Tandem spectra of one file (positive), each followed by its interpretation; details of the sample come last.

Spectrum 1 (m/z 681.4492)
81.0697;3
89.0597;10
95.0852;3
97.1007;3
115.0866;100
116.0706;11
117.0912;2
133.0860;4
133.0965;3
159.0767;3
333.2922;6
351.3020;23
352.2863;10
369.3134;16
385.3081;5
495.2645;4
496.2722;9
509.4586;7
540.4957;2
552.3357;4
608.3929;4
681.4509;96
Small ions: 116.0706 C5H10NO2+, 115.0866 C5H11N2O+, 89.0597 C4H9O2+. Retention 13.4 min.

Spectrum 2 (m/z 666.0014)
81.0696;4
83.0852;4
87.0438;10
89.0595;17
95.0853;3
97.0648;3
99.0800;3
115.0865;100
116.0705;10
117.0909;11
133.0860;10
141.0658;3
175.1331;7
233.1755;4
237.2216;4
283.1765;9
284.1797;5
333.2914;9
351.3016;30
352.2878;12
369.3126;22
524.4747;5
Small ions: 133.0860 C6H13O3+, 117.0909 C6H13O2+, 116.0705 C5H10NO2+, 115.0865 C5H11N2O+, 89.0595 C4H9O2+, 87.0438 C4H7O2+. Possible markers: 89.0595 (polyethylene glycol unit). Retention 11.8 min.

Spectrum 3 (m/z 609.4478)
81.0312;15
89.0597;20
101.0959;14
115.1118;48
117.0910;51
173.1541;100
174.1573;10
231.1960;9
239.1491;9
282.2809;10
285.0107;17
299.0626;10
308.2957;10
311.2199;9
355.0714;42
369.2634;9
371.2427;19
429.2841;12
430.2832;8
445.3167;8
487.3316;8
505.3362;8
Small ions: 173.1541 C10H21O2+, 117.0910 C6H13O2+, 115.1118 C7H15O+, 101.0959 C6H13O+, 89.0597 C4H9O2+. Possible markers: 89.0597 (polyethylene glycol unit). Retention 12.9 min.

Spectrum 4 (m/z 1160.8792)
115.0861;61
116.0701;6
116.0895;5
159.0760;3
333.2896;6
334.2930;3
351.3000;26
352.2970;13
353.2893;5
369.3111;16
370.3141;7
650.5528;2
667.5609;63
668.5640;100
Small ions: 116.0701 C5H10NO2+, 115.0861 C5H11N2O+. Retention 10.8 min.

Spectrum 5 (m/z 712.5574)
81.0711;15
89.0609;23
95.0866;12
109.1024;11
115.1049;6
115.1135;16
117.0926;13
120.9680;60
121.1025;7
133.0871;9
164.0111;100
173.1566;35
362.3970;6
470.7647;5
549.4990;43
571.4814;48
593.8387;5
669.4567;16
Tentative composition C37H78NO11+. Another ion of the same compound would help confirm this. Retention 11.7 min.

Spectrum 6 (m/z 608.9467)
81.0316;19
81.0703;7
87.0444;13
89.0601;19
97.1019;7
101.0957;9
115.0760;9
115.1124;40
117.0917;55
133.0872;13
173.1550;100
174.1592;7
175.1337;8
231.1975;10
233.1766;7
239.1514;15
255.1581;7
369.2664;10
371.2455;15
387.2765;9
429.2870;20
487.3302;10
Small ions: 89.0601 C4H9O2+, 87.0444 C4H7O2+, 81.0703 C6H9+. Possible markers: 89.0601 (polyethylene glycol unit). Retention 12.8 min.

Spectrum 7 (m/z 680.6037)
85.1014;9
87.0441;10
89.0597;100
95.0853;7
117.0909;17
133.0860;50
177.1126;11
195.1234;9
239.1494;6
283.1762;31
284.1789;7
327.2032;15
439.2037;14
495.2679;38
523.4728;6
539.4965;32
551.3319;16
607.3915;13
Small ions: 133.0860 C6H13O3+, 117.0909 C6H13O2+, 95.0853 C7H11+, 89.0597 C4H9O2+, 87.0441 C4H7O2+, 85.1014 C6H13+. Possible markers: 133.0860 (polyethylene glycol unit), 89.0597 (polyethylene glycol unit). Retention 13.4 min.

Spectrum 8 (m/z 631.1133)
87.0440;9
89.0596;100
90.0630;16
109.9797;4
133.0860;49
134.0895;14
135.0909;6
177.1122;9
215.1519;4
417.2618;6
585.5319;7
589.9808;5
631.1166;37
Small ions: 133.0860 C6H13O3+, 89.0596 C4H9O2+, 87.0440 C4H7O2+. Possible markers: 133.0860 (polyethylene glycol unit), 89.0596 (polyethylene glycol unit). Retention 12.6 min.

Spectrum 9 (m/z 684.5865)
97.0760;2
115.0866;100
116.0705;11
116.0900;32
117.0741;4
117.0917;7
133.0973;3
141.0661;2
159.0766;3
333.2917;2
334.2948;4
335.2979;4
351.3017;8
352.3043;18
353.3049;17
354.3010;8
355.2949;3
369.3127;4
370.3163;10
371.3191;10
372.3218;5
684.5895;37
Small ions: 116.0705 C5H10NO2+, 115.0866 C5H11N2O+. Retention 11.0 min.

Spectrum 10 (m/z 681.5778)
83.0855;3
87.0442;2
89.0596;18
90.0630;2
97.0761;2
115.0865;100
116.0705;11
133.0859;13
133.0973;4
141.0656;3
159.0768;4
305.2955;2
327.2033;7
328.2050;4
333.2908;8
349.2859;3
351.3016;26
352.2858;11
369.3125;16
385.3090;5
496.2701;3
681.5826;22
Tentatively CCCCCCCCCCCCCC(CC(=O)NC(CCCN)C(=O)O)OC(=O)CC(O)CCCCCCCC1CC1CCCCCC or a related isomer (C40H76N2O6, [M+H]+). Likely class: Carboxylic acids and derivatives. Estimated probability 0.50. Retention 12.6 min.
Possible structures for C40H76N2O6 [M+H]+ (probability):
- CCCCCCCCCCCCCC(CC(=O)NC(CCCN)C(=O)O)OC(=O)CC(O)CCCCCCCC1CC1CCCCCC: 0.23
- CCCCCCCCCCCCCC(CC(=O)NC(CCCN)C(=O)O)OC(=O)C(O)CCCCCCCCC1CC1CCCCCC: 0.22
- something else: 0.55
Peak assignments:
- 681.5826 = C40H77N2O6+ (precursor)
- 369.3125 = C21H41N2O3+
- 352.2858 = C21H38NO3+
- 351.3016 = C21H39N2O2+
- 333.2908 = C21H37N2O+
- 159.0768 = C6H11N2O3+
- 116.0705 = C5H10NO2+
- 115.0865 = C5H11N2O+

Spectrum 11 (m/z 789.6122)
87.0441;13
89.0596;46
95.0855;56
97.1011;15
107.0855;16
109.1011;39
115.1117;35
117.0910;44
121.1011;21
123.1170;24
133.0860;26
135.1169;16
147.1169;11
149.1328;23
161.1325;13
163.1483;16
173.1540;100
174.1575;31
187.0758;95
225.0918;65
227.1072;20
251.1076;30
Small ions: 173.1540 C10H21O2+, 163.1483 C12H19+, 161.1325 C12H17+, 149.1328 C11H17+, 147.1169 C11H15+, 135.1169 C10H15+, 133.0860 C6H13O3+, 123.1170 C9H15+, 121.1011 C9H13+, 117.0910 C6H13O2+, 115.1117 C7H15O+, 109.1011 C8H13+, 107.0855 C8H11+, 97.1011 C7H13+, 95.0855 C7H11+, 89.0596 C4H9O2+, 87.0441 C4H7O2+. Possible markers: 133.0860 (polyethylene glycol unit), 89.0596 (polyethylene glycol unit). Retention 11.2 min.

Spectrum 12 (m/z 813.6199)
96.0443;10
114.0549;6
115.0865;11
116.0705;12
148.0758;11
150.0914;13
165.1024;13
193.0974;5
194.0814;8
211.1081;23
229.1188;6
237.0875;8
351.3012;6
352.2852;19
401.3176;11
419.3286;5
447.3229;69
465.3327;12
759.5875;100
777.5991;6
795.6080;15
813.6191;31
Neutral losses: H2O to 795.6080, 3 H2O to 759.5875. Small ions: 165.1024 C9H13N2O+, 150.0914 C9H12NO+, 116.0705 C5H10NO2+, 115.0865 C5H11N2O+, 114.0549 C5H8NO2+, 96.0443 C5H6NO+. Retention 10.9 min.

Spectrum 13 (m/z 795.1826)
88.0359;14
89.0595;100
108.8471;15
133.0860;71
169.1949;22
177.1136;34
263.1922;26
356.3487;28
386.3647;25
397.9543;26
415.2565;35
Small ions: 169.1949 C12H25+, 133.0860 C6H13O3+, 89.0595 C4H9O2+. Possible markers: 133.0860 (polyethylene glycol unit), 89.0595 (polyethylene glycol unit). Retention 13.8 min.

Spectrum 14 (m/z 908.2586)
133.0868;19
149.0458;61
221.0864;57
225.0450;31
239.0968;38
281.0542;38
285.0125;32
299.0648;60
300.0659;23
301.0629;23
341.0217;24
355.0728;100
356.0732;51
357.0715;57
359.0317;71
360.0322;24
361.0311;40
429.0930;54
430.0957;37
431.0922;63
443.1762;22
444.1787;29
Small ions: 149.0458 C6H5N4O+. Retention 11.4 min.

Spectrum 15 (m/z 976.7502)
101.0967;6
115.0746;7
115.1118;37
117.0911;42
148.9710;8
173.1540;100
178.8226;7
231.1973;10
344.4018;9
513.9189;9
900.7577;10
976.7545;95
Small ions: 173.1540 C10H21O2+, 117.0911 C6H13O2+, 115.1118 C7H15O+, 101.0967 C6H13O+. Retention 12.5 min.

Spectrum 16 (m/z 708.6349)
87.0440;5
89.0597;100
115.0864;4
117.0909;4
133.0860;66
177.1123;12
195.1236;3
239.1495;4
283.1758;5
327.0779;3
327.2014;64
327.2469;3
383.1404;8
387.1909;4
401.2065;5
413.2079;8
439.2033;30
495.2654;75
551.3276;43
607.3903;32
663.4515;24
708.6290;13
Small ions: 133.0860 C6H13O3+, 89.0597 C4H9O2+, 87.0440 C4H7O2+. Possible markers: 133.0860 (polyethylene glycol unit), 89.0597 (polyethylene glycol unit). Retention 11.7 min.

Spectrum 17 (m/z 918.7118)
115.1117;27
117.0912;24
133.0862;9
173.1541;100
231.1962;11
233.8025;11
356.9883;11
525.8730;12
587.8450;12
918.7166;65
Small ions: 173.1541 C10H21O2+, 133.0862 C6H13O3+, 117.0912 C6H13O2+, 115.1117 C7H15O+. Retention 12.2 min.

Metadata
Source: Burkholderia
MS platform: Orbitrap ID-X
Study design: Lasso peptide biosynthetic gene clusters were expressed in heterologous hosts (Burkholderia, Escherichia coli, Streptomyces coelicolor). Cultures were grown in different media and extracted with several methods, with empty-vector strains as controls.
Medium: M9
Extract: methanol pellet extraction
Method: Orbitrap ID-X LC-MS/MS
Study: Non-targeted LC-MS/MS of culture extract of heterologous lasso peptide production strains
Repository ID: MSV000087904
